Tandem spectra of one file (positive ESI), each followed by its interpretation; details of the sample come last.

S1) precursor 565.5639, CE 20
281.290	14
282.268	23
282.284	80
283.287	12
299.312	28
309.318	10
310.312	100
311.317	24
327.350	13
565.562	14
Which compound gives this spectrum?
[M+H]+ of C36H72N2O2; probably N-[2-(hexadecanoylamino)ethyl]octadecanamide, CCCCCCCCCCCCCCCCCC(=O)NCCNC(=O)CCCCCCCCCCCCCCC or a near isomer. Retention time: 5.2 min.

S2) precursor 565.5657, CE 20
281.284	13	C19H37O+
281.298	8	C18H37N2+
282.276	100	C18H36NO+
283.286	8
299.307	18	C18H39N2O+
309.329	26	C20H41N2+
309.346	8
310.307	19
310.324	23
311.323	10
Annotation?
[M+H]+ of C36H72N2O2; a weak lead is N-[2-(hexadecanoylamino)ethyl]octadecanamide, CCCCCCCCCCCCCCCCCC(=O)NCCNC(=O)CCCCCCCCCCCCCCC or something close to it. A better scan would help confirm this. Retention time: 5.2 min.
Candidates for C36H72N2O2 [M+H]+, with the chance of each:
  N-[2-(hexadecanoylamino)ethyl]octadecanamide, CCCCCCCCCCCCCCCCCC(=O)NCCNC(=O)CCCCCCCCCCCCCCC (69%)
  other (31%)

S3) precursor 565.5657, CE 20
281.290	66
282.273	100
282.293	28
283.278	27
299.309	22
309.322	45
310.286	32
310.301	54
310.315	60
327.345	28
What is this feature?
Ion formula probably C36H73N2O2+. Some main peaks are unassigned, so the spectrum may be mixed. Retention time: 5.2 min.

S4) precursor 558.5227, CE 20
121.066	100	C8H9O+
122.071	7
122.080	6
138.094	50
139.095	11
Which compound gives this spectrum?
Ion formula C37H68NO2+; adduct and structure open. Likely class: Phenols. A better scan would help confirm this. Retention time: 5.2 min.

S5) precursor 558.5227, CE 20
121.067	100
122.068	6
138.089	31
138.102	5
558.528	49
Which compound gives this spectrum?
Ion formula C37H68NO2+; adduct and structure open. A better scan would help confirm this. Some main peaks are unassigned, so the spectrum may be mixed. Retention time: 5.2 min.

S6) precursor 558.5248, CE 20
121.065	100	C8H9O+
122.072	8
138.080	6
138.089	31
558.523	57	C37H68NO2+ precursor
Identity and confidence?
Ion formula C37H68NO2+; adduct and structure open. Likely class: Phenols. A better scan would help confirm this. Retention time: 5.2 min.

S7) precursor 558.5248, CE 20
121.063	100	C8H9O+
138.091	33	C8H12NO+
558.525	39	C37H68NO2+ precursor
What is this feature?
Ion formula C37H68NO2+; adduct and structure open. Likely class: Phenols. A better scan would help confirm this. Retention time: 5.2 min.

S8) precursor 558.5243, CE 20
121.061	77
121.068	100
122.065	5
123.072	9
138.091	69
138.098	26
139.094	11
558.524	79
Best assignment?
C37H68NO2+; most likely C37H67NO2 as [M+H]+. No structure assigned. Some main peaks are unassigned, so the spectrum may be mixed. Retention time: 5.3 min.

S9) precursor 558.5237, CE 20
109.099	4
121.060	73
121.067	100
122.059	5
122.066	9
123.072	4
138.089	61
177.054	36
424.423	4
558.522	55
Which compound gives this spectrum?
Ion formula C37H68NO2+; adduct and structure open. Some main peaks are unassigned, so the spectrum may be mixed. Retention time: 5.3 min.

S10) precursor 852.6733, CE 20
131.072	25
135.115	16
161.134	16	C12H17+
168.167	13
271.239	11	C20H31+
297.261	21	C22H33+
395.367	100	C29H47+
396.373	33
397.383	12	C29H49+
852.674	11	C53H90NO7+ precursor
Which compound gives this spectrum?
Ion formula probably C53H90NO7+. Retention time: 5.3 min.

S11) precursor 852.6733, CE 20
121.098	10
135.117	20	C10H15+
147.118	28	C11H15+
191.165	20	C10H23O3+
215.177	9	C16H23+
255.198	16
255.216	10
297.259	43	C22H33+
395.365	100	C29H47+
396.371	44
Identity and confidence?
[M+NH4]+ of C53H86O7; probably 18:3-Glc-Stigmasterol, CCC=CCC=CCC=CCCCCCCCC(=O)OCC1OC(OC2CCC3(C)C(=CCC4C3CCC3(C)C(C(C)C=CC(CC)C(C)C)CCC43)C2)C(O)C(O)C1O or a near isomer. Retention time: 5.3 min.

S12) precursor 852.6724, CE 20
109.101	9	C8H13+
135.119	15
159.114	9
161.134	10	C12H17+
175.146	9	C13H19+
189.157	8
243.211	7	C18H27+
297.258	33	C22H33+
395.367	100	C29H47+
396.364	44	C28H46N+
What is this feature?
Ion formula probably C53H90NO7+. Retention time: 5.3 min.

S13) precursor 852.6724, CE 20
159.115	10
255.213	7	C19H27+
257.214	7
297.257	15	C22H33+
395.334	11	C28H43O+
395.365	100	C29H47+
396.357	12
396.375	16
397.358	9
852.669	12	C53H90NO7+ precursor
What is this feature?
[M+NH4]+ of C53H86O7; probably 18:3-Glc-Stigmasterol, CCC=CCC=CCC=CCCCCCCCC(=O)OCC1OC(OC2CCC3(C)C(=CCC4C3CCC3(C)C(C(C)C=CC(CC)C(C)C)CCC43)C2)C(O)C(O)C1O or a near isomer. Likely class: Steroids and steroid derivatives. Retention time: 5.3 min.

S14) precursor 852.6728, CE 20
109.099	6	C8H13+
135.119	8
147.117	8	C11H15+
159.115	6
161.129	9
201.163	5	C15H21+
297.243	10	C18H33O3+
297.259	19	C22H33+
395.367	100	C29H47+
396.370	28
What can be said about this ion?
[M+NH4]+ of C53H86O7; probably 18:3-Glc-Stigmasterol, CCC=CCC=CCC=CCCCCCCCC(=O)OCC1OC(OC2CCC3(C)C(=CCC4C3CCC3(C)C(C(C)C=CC(CC)C(C)C)CCC43)C2)C(O)C(O)C1O or a near isomer. Likely class: Steroids and steroid derivatives. Retention time: 5.3 min.
Candidates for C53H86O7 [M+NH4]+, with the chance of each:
  18:3-Glc-Stigmasterol, CCC=CCC=CCC=CCCCCCCCC(=O)OCC1OC(OC2CCC3(C)C(=CCC4C3CCC3(C)C(C(C)C=CC(CC)C(C)C)CCC43)C2)C(O)C(O)C1O (10%)
  other (90%)

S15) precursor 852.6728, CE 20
121.102	12	C9H13+
135.119	8
147.114	8
161.126	4
161.136	7
261.205	4	C14H29O4+
297.257	24	C22H33+
298.263	4
395.365	100	C29H47+
396.369	28
Which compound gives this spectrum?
[M+NH4]+ of C53H86O7; probably 18:3-Glc-Stigmasterol, CCC=CCC=CCC=CCCCCCCCC(=O)OCC1OC(OC2CCC3(C)C(=CCC4C3CCC3(C)C(C(C)C=CC(CC)C(C)C)CCC43)C2)C(O)C(O)C1O or a near isomer. Likely class: Steroids and steroid derivatives. Retention time: 5.3 min.
Candidates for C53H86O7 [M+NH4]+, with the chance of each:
  CCC=CCC=CCC=CCC=CCCCCC(=O)OCC1OC(OC2CCC3(C)C(=CCC4C3CCC3(C)C(C(C)CCC(CC)C(C)C)CCC43)C2)C(O)C(O)C1O (22%)
  18:3-Glc-Stigmasterol, CCC=CCC=CCC=CCCCCCCCC(=O)OCC1OC(OC2CCC3(C)C(=CCC4C3CCC3(C)C(C(C)C=CC(CC)C(C)C)CCC43)C2)C(O)C(O)C1O (5%)
  C=C(C)C(C=CC(C)C1CCC2C3CC=C4CC(OC5OC(COC(=O)CCCCCCCC=CCC=CCCCCC)C(O)C(O)C5O)CCC4(C)C3CCC12C)CC (5%)
  other (68%)

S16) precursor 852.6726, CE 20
135.116	8	C10H15+
175.147	7	C13H19+
187.150	6	C14H19+
213.169	7
215.179	6	C16H23+
257.220	6
283.244	9	C21H31+
297.256	27	C22H33+
395.365	100	C29H47+
396.371	38
Identity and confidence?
C53H90NO7+; most likely C53H86O7 as [M+NH4]+. No structure assigned. A better scan would help confirm this. Retention time: 5.4 min.
Candidates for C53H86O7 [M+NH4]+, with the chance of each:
  CCC=CCC=CCC=CCC=CCCCCC(=O)OCC1OC(OC2CCC3(C)C(=CCC4C3CCC3(C)C(C(C)CCC(CC)C(C)C)CCC43)C2)C(O)C(O)C1O (12%)
  18:3-Glc-Stigmasterol, CCC=CCC=CCC=CCCCCCCCC(=O)OCC1OC(OC2CCC3(C)C(=CCC4C3CCC3(C)C(C(C)C=CC(CC)C(C)C)CCC43)C2)C(O)C(O)C1O (4%)
  C=C(C)C(C=CC(C)C1CCC2C3CC=C4CC(OC5OC(COC(=O)CCCCCCCC=CCC=CCCCCC)C(O)C(O)C5O)CCC4(C)C3CCC12C)CC (4%)
  other (80%)

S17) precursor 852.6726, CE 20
159.117	6	C12H15+
161.134	5	C12H17+
203.180	5	C15H23+
255.204	5
257.222	8
297.257	22	C22H33+
297.267	8
395.364	100	C29H47+
396.356	18
396.380	15	C25H50NO2+
Which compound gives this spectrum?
[M+NH4]+ of C53H86O7; probably 18:3-Glc-Stigmasterol, CCC=CCC=CCC=CCCCCCCCC(=O)OCC1OC(OC2CCC3(C)C(=CCC4C3CCC3(C)C(C(C)C=CC(CC)C(C)C)CCC43)C2)C(O)C(O)C1O or a near isomer. Likely class: Steroids and steroid derivatives. Retention time: 5.4 min.
Candidates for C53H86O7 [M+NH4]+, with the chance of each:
  18:3-Glc-Stigmasterol, CCC=CCC=CCC=CCCCCCCCC(=O)OCC1OC(OC2CCC3(C)C(=CCC4C3CCC3(C)C(C(C)C=CC(CC)C(C)C)CCC43)C2)C(O)C(O)C1O (20%)
  CCC=CCC=CCC=CCC=CCCCCC(=O)OCC1OC(OC2CCC3(C)C(=CCC4C3CCC3(C)C(C(C)CCC(CC)C(C)C)CCC43)C2)C(O)C(O)C1O (7%)
  C=C(C)C(C=CC(C)C1CCC2C3CC=C4CC(OC5OC(COC(=O)CCCCCCCC=CCC=CCCCCC)C(O)C(O)C5O)CCC4(C)C3CCC12C)CC (6%)
  other (67%)

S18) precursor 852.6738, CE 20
123.118	11	C9H15+
135.114	6
147.116	10	C11H15+
161.133	13	C12H17+
203.181	6	C15H23+
297.253	23
395.365	100	C29H47+
396.366	30
396.383	11	C25H50NO2+
397.380	6	C29H49+
Identity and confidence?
C53H90NO7+; most likely C53H86O7 as [M+NH4]+. No structure assigned. A better scan would help confirm this. Retention time: 5.4 min.
Candidates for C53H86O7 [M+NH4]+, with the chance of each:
  CCC=CCC=CCC=CCC=CCCCCC(=O)OCC1OC(OC2CCC3(C)C(=CCC4C3CCC3(C)C(C(C)CCC(CC)C(C)C)CCC43)C2)C(O)C(O)C1O (12%)
  18:3-Glc-Stigmasterol, CCC=CCC=CCC=CCCCCCCCC(=O)OCC1OC(OC2CCC3(C)C(=CCC4C3CCC3(C)C(C(C)C=CC(CC)C(C)C)CCC43)C2)C(O)C(O)C1O (4%)
  C=C(C)C(C=CC(C)C1CCC2C3CC=C4CC(OC5OC(COC(=O)CCCCCCCC=CCC=CCCCCC)C(O)C(O)C5O)CCC4(C)C3CCC12C)CC (4%)
  other (80%)

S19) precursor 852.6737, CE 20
121.100	8	C9H13+
147.114	11
159.113	8
161.133	9	C12H17+
255.206	12
271.234	7
297.255	16	C22H33+
311.267	9
395.369	100	C29H47+
396.368	43
Which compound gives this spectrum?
[M+NH4]+ of C53H86O7; probably 18:3-Glc-Stigmasterol, CCC=CCC=CCC=CCCCCCCCC(=O)OCC1OC(OC2CCC3(C)C(=CCC4C3CCC3(C)C(C(C)C=CC(CC)C(C)C)CCC43)C2)C(O)C(O)C1O or a near isomer. Retention time: 5.4 min.

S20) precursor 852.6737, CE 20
135.118	8	C10H15+
147.108	9
147.116	10	C11H15+
161.128	17
175.137	10
257.229	8
297.242	8	C18H33O3+
297.257	18	C22H33+
395.365	100	C29H47+
396.371	39
What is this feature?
[M+NH4]+ of C53H86O7; probably 18:3-Glc-Stigmasterol, CCC=CCC=CCC=CCCCCCCCC(=O)OCC1OC(OC2CCC3(C)C(=CCC4C3CCC3(C)C(C(C)C=CC(CC)C(C)C)CCC43)C2)C(O)C(O)C1O or a near isomer. Likely class: Steroids and steroid derivatives. Retention time: 5.4 min.
Candidates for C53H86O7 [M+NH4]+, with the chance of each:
  18:3-Glc-Stigmasterol, CCC=CCC=CCC=CCCCCCCCC(=O)OCC1OC(OC2CCC3(C)C(=CCC4C3CCC3(C)C(C(C)C=CC(CC)C(C)C)CCC43)C2)C(O)C(O)C1O (11%)
  other (89%)

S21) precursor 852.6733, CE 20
135.118	8	C10H15+
147.114	12
159.115	10	C12H15+
233.221	10
257.231	8
271.246	12
283.238	8
297.259	22	C22H33+
395.368	100	C29H47+
396.367	36	C28H46N+
What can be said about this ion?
Ion formula probably C53H90NO7+. Likely class: Steroids and steroid derivatives. Retention time: 5.4 min.

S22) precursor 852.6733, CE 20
109.100	9	C8H13+
121.103	5
147.115	14
149.133	6	C11H17+
161.132	10	C12H17+
175.147	9	C13H19+
203.177	8	C15H23+
297.256	21	C22H33+
395.369	100	C29H47+
396.366	31	C28H46N+
What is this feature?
Ion formula C53H90NO7+; adduct and structure open. A better scan would help confirm this. Retention time: 5.4 min.

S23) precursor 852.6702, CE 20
109.101	6	C8H13+
135.116	5	C10H15+
147.116	5	C11H15+
159.109	9
161.132	8	C12H17+
257.224	6	C19H29+
297.246	5
297.262	14
395.368	100	C29H47+
396.373	37
Best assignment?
[M+NH4]+ of C53H86O7; probably 18:3-Glc-Stigmasterol, CCC=CCC=CCC=CCCCCCCCC(=O)OCC1OC(OC2CCC3(C)C(=CCC4C3CCC3(C)C(C(C)C=CC(CC)C(C)C)CCC43)C2)C(O)C(O)C1O or a near isomer. Likely class: Steroids and steroid derivatives. Retention time: 5.4 min.
Candidates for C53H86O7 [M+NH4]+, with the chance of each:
  CCC=CCC=CCC=CCC=CCCCCC(=O)OCC1OC(OC2CCC3(C)C(=CCC4C3CCC3(C)C(C(C)CCC(CC)C(C)C)CCC43)C2)C(O)C(O)C1O (9%)
  18:3-Glc-Stigmasterol, CCC=CCC=CCC=CCCCCCCCC(=O)OCC1OC(OC2CCC3(C)C(=CCC4C3CCC3(C)C(C(C)C=CC(CC)C(C)C)CCC43)C2)C(O)C(O)C1O (8%)
  C=C(C)C(C=CC(C)C1CCC2C3CC=C4CC(OC5OC(COC(=O)CCCCCCCC=CCC=CCCCCC)C(O)C(O)C5O)CCC4(C)C3CCC12C)CC (4%)
  other (79%)

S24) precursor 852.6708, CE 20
123.083	7
147.116	13	C11H15+
149.127	7
159.119	8
255.205	12
257.227	9	C19H29+
297.256	17	C22H33+
311.263	8
395.365	100	C29H47+
396.366	23
What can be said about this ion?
[M+NH4]+ of C53H86O7; probably 18:3-Glc-Stigmasterol, CCC=CCC=CCC=CCCCCCCCC(=O)OCC1OC(OC2CCC3(C)C(=CCC4C3CCC3(C)C(C(C)C=CC(CC)C(C)C)CCC43)C2)C(O)C(O)C1O or a near isomer. Likely class: Steroids and steroid derivatives. Retention time: 5.4 min.

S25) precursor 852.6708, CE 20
147.116	13	C11H15+
161.124	22
241.191	28
283.242	9	C21H31+
285.222	9	C20H29O+
297.250	34
395.366	100	C29H47+
396.363	25	C28H46N+
396.387	10	C25H50NO2+
397.386	11	C29H49+
Annotation?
Ion formula probably C53H90NO7+. A better scan would help confirm this. Retention time: 5.4 min.

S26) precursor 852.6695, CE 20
121.097	27
121.101	14	C9H13+
161.132	14	C12H17+
161.141	15
255.209	14	C19H27+
297.256	16	C22H33+
298.270	15
395.369	100	C29H47+
396.354	21
396.382	18	C25H50NO2+
Identity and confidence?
[M+NH4]+ of C53H86O7; a weak lead is 18:3-Glc-Stigmasterol, CCC=CCC=CCC=CCCCCCCCC(=O)OCC1OC(OC2CCC3(C)C(=CCC4C3CCC3(C)C(C(C)C=CC(CC)C(C)C)CCC43)C2)C(O)C(O)C1O or something close to it. Retention time: 5.4 min.

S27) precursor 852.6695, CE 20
161.130	8
175.149	6	C13H19+
222.216	7
255.214	10
272.245	6
297.253	20
369.233	25
395.365	100	C29H47+
396.371	57
405.268	6
Identity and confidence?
Ion formula probably C53H90NO7+. Likely class: Steroids and steroid derivatives. Retention time: 5.4 min.

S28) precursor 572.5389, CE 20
121.063	100	C8H9O+
122.068	5
138.080	6
138.090	29	C8H12NO+
572.540	25	C38H70NO2+ precursor
Which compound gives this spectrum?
[M+H]+ of C38H69NO2; probably N-[2-(4-hydroxyphenyl)ethyl]triacontanamide, CCCCCCCCCCCCCCCCCCCCCCCCCCCCCC(=O)NCCc1ccc(O)cc1 or a near isomer. Likely class: Phenols. Retention time: 5.4 min.
Candidates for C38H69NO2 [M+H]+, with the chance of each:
  N-[2-(4-hydroxyphenyl)ethyl]triacontanamide, CCCCCCCCCCCCCCCCCCCCCCCCCCCCCC(=O)NCCc1ccc(O)cc1 (21%)
  other (79%)

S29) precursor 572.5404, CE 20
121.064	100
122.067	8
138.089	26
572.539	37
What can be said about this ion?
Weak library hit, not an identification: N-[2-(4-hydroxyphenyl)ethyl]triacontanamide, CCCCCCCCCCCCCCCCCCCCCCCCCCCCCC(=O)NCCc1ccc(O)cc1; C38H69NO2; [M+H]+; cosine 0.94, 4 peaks. Retention time: 5.5 min.

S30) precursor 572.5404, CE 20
121.064	100	C8H9O+
122.067	5
138.085	19
138.093	30	C8H12NO+
139.095	4
572.537	51	C38H70NO2+ precursor
Which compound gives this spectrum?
[M+H]+ of C38H69NO2; probably N-[2-(4-hydroxyphenyl)ethyl]triacontanamide, CCCCCCCCCCCCCCCCCCCCCCCCCCCCCC(=O)NCCc1ccc(O)cc1 or a near isomer. Likely class: Phenols. Retention time: 5.5 min.
Candidates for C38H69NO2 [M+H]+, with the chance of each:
  N-[2-(4-hydroxyphenyl)ethyl]triacontanamide, CCCCCCCCCCCCCCCCCCCCCCCCCCCCCC(=O)NCCc1ccc(O)cc1 (21%)
  other (79%)

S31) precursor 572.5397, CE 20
121.064	100	C8H9O+
122.069	11
138.091	41	C8H12NO+
Best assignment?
[M+H]+ of C38H69NO2; probably N-[2-(4-hydroxyphenyl)ethyl]triacontanamide, CCCCCCCCCCCCCCCCCCCCCCCCCCCCCC(=O)NCCc1ccc(O)cc1 or a near isomer. Likely class: Phenols. Retention time: 5.5 min.
Candidates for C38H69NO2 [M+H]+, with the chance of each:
  N-[2-(4-hydroxyphenyl)ethyl]triacontanamide, CCCCCCCCCCCCCCCCCCCCCCCCCCCCCC(=O)NCCc1ccc(O)cc1 (21%)
  other (79%)

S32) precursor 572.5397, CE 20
121.064	100	C8H9O+
122.067	9
138.090	46	C8H12NO+
572.542	52	C38H70NO2+ precursor
What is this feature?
[M+H]+ of C38H69NO2; probably N-[2-(4-hydroxyphenyl)ethyl]triacontanamide, CCCCCCCCCCCCCCCCCCCCCCCCCCCCCC(=O)NCCc1ccc(O)cc1 or a near isomer. Likely class: Phenols. Retention time: 5.5 min.
Candidates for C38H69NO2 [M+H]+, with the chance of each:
  N-[2-(4-hydroxyphenyl)ethyl]triacontanamide, CCCCCCCCCCCCCCCCCCCCCCCCCCCCCC(=O)NCCc1ccc(O)cc1 (21%)
  other (79%)

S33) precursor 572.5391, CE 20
121.064	100	C8H9O+
122.066	7
138.090	39	C8H12NO+
139.087	6
572.540	57	C38H70NO2+ precursor
Best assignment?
[M+H]+ of C38H69NO2; probably N-[2-(4-hydroxyphenyl)ethyl]triacontanamide, CCCCCCCCCCCCCCCCCCCCCCCCCCCCCC(=O)NCCc1ccc(O)cc1 or a near isomer. Likely class: Phenols. Retention time: 5.5 min.
Candidates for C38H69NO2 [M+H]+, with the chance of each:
  N-[2-(4-hydroxyphenyl)ethyl]triacontanamide, CCCCCCCCCCCCCCCCCCCCCCCCCCCCCC(=O)NCCc1ccc(O)cc1 (21%)
  other (79%)

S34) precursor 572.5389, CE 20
121.064	100	C8H9O+
122.069	9
138.090	45	C8H12NO+
572.540	58	C38H70NO2+ precursor
Annotation?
[M+H]+ of C38H69NO2; probably N-[2-(4-hydroxyphenyl)ethyl]triacontanamide, CCCCCCCCCCCCCCCCCCCCCCCCCCCCCC(=O)NCCc1ccc(O)cc1 or a near isomer. Likely class: Phenols. Retention time: 5.5 min.
Candidates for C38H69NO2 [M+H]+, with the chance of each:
  N-[2-(4-hydroxyphenyl)ethyl]triacontanamide, CCCCCCCCCCCCCCCCCCCCCCCCCCCCCC(=O)NCCc1ccc(O)cc1 (21%)
  other (79%)

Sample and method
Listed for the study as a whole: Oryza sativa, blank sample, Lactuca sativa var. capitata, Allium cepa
Mass spectrometer: Waters Xevo G2 Q-Tof
This injection: tissue: subterranean tuber epidermis; cultivar: Danshaku; organism: Solanum tuberosum
Title: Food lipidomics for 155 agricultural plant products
